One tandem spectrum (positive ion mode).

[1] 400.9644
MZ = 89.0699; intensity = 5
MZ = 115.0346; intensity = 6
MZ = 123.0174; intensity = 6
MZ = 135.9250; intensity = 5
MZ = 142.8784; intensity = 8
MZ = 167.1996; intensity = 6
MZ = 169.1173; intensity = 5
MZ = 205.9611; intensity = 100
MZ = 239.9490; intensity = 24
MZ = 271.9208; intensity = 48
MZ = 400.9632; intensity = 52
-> Reads as inorganic or metal-containing ion. Estimated probability 0.65. Elutes at 92 s.

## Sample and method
Instrument: Thermo Fusion
Material: metabolite standards
Run type: standard
Method: positive ion mode
Study: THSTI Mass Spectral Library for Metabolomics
Keywords: metabolomics, standards
